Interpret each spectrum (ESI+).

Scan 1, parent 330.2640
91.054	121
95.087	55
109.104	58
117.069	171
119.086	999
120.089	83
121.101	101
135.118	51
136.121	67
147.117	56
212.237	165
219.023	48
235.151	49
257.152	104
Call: Ion formula probably C18H36NO4+. This spectrum alone may not be enough to confirm it. Estimated probability 0.72. Elutes at 434 s.
Annotated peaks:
147.117 C11H15+
135.118 C10H15+
121.101 C9H13+
119.086 C9H11+
91.054 C7H7+

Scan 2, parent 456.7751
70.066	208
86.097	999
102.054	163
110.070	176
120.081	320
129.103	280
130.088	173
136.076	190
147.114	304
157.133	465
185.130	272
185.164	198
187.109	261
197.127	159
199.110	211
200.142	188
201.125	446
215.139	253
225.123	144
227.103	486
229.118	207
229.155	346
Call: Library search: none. Formula: undetermined. By mass alone: 136.076 C8H10NO+, 129.103 C6H13N2O+, 86.097 C5H12N+, 70.066 C4H8N+. Often a marker: 136.076 (tyrosine immonium), 86.097 (leucine or isoleucine immonium), 70.066 (proline immonium); isomers are possible. Elutes at 247 s.

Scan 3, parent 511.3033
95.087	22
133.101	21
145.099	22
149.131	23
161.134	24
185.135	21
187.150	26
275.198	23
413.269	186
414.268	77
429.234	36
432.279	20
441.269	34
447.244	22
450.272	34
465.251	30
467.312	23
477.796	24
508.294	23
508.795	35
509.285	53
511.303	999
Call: Ion formula probably C29H44NaO6+. Elutes at 328 s.

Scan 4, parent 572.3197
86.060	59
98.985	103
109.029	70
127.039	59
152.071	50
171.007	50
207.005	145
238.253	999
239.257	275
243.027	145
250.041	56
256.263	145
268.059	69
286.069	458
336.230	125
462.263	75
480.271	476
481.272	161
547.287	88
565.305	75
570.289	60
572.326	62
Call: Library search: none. Formula candidates: C25H51NO11P+ 0.29. By mass alone: 152.071 C8H10NO2+, 127.039 C6H7O3+, 86.060 C4H8NO+. Elutes at 388 s.

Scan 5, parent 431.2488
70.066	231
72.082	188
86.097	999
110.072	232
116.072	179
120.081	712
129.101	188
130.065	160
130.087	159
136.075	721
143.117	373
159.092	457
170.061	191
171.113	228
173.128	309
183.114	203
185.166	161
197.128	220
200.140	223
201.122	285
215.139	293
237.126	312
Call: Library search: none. Formula: undetermined. By mass alone: 171.113 C8H15N2O2+, 159.092 C10H11N2+, 130.065 C9H8N+, 86.097 C5H12N+, 70.066 C4H8N+. Often a marker: 159.092 (tryptophan immonium), 130.065 (indole methylene), 86.097 (leucine or isoleucine immonium); isomers are possible. Elutes at 229 s.

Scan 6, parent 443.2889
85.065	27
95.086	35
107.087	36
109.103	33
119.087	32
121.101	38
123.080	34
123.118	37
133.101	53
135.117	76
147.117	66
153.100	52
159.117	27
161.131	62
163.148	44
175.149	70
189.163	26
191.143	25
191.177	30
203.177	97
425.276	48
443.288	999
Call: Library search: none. Formula: undetermined. By mass alone: 163.148 C12H19+, 159.117 C12H15+, 147.117 C11H15+, 135.117 C10H15+, 123.118 C9H15+, 121.101 C9H13+, 95.086 C7H11+, 85.065 C5H9O+. Elutes at 371 s.

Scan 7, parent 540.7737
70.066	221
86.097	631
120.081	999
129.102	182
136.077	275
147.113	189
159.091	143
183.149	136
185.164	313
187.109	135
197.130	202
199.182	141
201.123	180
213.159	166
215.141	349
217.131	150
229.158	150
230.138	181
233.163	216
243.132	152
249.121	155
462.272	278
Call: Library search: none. Formula: undetermined. By mass alone: 147.113 C6H15N2O2+, 129.102 C6H13N2O+. Elutes at 242 s.

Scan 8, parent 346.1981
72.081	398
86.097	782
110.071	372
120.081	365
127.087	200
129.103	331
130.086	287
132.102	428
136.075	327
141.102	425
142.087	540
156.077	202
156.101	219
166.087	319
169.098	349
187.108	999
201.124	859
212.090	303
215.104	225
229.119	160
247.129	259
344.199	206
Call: [M+H]+ of C15H27N3O6; a weak lead is Leu-Asp-Val, CC(C)CC(N)C(=O)NC(CC(=O)O)C(=O)NC(C(=O)O)C(C)C or something close to it. Estimated probability 0.51. Elutes at 219 s.
Annotated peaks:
247.129 C10H19N2O5+ (loss of C5H9NO)
229.119 C10H17N2O4+
215.104 C9H15N2O4+
201.124 C9H17N2O3+
187.108 C8H15N2O3+
169.098 C8H13N2O2+
166.087 C9H12NO2+
156.077 C6H10N3O2+
142.087 C7H12NO2+
141.102 C7H13N2O+
136.075 C8H10NO+
132.102 C6H14NO2+
130.086 C6H12NO2+
129.103 C6H13N2O+
127.087 C6H11N2O+
110.071 C5H8N3+
86.097 C5H12N+
72.081 C4H10N+

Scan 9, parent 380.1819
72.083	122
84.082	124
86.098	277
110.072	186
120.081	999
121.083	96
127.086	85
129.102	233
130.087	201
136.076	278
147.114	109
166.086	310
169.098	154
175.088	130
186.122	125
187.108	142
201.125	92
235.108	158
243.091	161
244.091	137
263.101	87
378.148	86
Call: Ion C18H26N3O6+, likely [M+H]+ of C18H25N3O6; structure open. Estimated probability 0.94. Elutes at 225 s.
Annotated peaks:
235.108 C12H15N2O3+
201.125 C9H17N2O3+
187.108 C8H15N2O3+
169.098 C8H13N2O2+
166.086 C9H12NO2+
147.114 C6H15N2O2+
136.076 C8H10NO+
130.087 C6H12NO2+
129.102 C6H13N2O+
110.072 C5H8N3+
Possible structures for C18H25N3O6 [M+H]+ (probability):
Val-Asp-Phe, CC(C)C(N)C(=O)NC(CC(=O)O)C(=O)NC(Cc1ccccc1)C(=O)O: 0.18
something else: 0.82

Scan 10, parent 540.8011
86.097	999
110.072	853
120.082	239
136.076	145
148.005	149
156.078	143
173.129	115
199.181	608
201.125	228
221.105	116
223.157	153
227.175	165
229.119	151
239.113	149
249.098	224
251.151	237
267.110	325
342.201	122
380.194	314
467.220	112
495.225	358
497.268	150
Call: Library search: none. Formula: undetermined. By mass alone: 173.129 C8H17N2O2+, 136.076 C8H10NO+. Elutes at 280 s.

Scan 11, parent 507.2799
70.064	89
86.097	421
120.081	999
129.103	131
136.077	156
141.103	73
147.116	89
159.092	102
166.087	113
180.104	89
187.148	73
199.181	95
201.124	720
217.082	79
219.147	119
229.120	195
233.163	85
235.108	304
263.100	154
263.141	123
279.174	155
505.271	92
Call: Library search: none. Formula: undetermined. By mass alone: 159.092 C10H11N2+, 147.116 C11H15+, 141.103 C7H13N2O+, 86.097 C5H12N+. Often a marker: 86.097 (leucine or isoleucine immonium); isomers are possible. Elutes at 270 s.

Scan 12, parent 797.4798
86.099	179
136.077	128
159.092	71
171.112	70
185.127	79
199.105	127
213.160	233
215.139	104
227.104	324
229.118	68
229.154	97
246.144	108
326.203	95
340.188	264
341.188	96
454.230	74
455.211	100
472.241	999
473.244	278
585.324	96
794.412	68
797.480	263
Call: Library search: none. Formula: undetermined. By mass alone: 159.092 C10H11N2+, 136.077 C8H10NO+. Elutes at 267 s.

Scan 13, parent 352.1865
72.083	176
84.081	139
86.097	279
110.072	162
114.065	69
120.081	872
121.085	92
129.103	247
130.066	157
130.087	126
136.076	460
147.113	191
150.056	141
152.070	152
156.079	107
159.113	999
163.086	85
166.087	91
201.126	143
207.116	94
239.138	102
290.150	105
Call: Ion C17H26N3O5+, likely [M+H]+ of C17H25N3O5; structure open. Estimated probability 0.89. Elutes at 226 s.
Annotated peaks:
290.150 C15H20N3O3+ (loss of C2H6O2)
239.138 C12H19N2O3+
207.116 C16H15+
201.126 C12H15N3+•
166.087 C9H12NO2+
159.113 C7H15N2O2+
152.070 C8H10NO2+
150.056 C8H8NO2+
147.113 C6H15N2O2+
136.076 C8H10NO+
130.087 C6H12NO2+
130.066 C9H8N+
129.103 C6H13N2O+
110.072 C5H8N3+
86.097 C5H12N+
84.081 C5H10N+

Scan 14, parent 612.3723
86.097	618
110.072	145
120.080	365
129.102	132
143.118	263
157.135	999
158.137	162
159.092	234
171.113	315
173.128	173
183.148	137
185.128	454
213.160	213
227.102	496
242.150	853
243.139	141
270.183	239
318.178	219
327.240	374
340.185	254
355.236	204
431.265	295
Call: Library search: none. Formula: undetermined. By mass alone: 171.113 C8H15N2O2+, 159.092 C10H11N2+, 86.097 C5H12N+. Often a marker: 159.092 (tryptophan immonium), 86.097 (leucine or isoleucine immonium); isomers are possible. Elutes at 271 s.

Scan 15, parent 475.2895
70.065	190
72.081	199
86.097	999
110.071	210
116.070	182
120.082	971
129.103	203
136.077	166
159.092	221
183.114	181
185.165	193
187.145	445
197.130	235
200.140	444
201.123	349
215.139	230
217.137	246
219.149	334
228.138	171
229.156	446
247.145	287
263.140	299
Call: Ion formula probably C25H39N4O5+. Estimated probability 0.64. Elutes at 255 s.
Annotated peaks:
263.140 C14H19N2O3+
247.145 C14H19N2O2+
228.138 C15H18NO+
219.149 C13H19N2O+
215.139 C10H19N2O3+
201.123 C9H17N2O3+
200.140 C9H18N3O2+
197.130 C10H17N2O2+
185.165 C10H21N2O+
159.092 C10H11N2+
129.103 C6H13N2O+
116.070 C5H10NO2+
110.071 C5H8N3+
86.097 C5H12N+
72.081 C4H10N+
70.065 C4H8N+

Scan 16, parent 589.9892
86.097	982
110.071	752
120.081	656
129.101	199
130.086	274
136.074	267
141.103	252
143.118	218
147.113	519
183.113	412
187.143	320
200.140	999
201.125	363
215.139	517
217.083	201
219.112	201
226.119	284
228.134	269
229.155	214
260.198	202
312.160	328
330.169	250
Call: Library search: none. Formula: undetermined. By mass alone: 147.113 C6H15N2O2+, 143.118 C7H15N2O+, 141.103 C7H13N2O+, 110.071 C5H8N3+, 86.097 C5H12N+. Often a marker: 110.071 (histidine immonium), 86.097 (leucine or isoleucine immonium); isomers are possible. Elutes at 266 s.

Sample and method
Organism or sample type: Mus musculus
Mass spectrometer: maXis
Preparation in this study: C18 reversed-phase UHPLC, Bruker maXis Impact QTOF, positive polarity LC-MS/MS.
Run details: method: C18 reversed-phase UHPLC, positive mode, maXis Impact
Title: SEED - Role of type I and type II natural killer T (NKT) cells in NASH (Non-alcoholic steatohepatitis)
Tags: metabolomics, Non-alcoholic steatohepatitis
